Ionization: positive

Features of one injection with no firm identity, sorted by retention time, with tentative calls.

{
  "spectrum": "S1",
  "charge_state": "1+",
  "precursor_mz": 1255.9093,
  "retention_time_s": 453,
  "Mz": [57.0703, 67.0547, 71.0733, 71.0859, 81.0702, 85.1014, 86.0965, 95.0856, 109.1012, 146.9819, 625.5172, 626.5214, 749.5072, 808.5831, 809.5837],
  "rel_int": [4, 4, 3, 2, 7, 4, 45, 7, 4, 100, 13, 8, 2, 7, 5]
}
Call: Fragments with one fitting formula: 95.0856 C7H11+, 86.0965 C5H12N+, 81.0702 C6H9+. Formula: undetermined. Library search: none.

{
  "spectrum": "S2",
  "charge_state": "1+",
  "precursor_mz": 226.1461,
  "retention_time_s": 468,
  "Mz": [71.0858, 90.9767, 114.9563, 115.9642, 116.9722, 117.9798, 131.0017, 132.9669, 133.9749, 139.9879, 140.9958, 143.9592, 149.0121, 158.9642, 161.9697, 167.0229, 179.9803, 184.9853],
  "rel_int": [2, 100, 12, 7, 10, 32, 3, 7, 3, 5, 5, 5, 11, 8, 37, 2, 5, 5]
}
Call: Likely inorganic or metal-containing ion.

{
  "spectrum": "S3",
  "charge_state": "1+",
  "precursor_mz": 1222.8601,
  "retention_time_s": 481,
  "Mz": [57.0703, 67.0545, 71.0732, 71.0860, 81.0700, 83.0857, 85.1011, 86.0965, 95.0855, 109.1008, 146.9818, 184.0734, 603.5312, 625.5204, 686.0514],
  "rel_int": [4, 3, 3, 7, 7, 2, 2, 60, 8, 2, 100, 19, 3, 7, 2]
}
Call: Fragments with one fitting formula: 95.0855 C7H11+, 86.0965 C5H12N+, 81.0700 C6H9+, 71.0860 C5H11+. Formula: undetermined. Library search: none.

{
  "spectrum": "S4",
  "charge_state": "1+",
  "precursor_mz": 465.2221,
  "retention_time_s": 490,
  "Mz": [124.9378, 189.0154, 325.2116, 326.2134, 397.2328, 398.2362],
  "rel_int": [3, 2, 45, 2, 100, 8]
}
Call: Formula: undetermined. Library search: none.

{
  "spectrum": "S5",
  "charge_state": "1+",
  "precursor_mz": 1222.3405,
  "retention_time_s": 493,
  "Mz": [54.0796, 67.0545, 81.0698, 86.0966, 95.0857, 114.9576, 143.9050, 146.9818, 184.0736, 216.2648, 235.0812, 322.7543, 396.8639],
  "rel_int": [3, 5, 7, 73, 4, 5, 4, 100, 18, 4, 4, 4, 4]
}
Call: Fragments with one fitting formula: 86.0966 C5H12N+, 81.0698 C6H9+, 67.0545 C5H7+. Formula: undetermined. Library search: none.
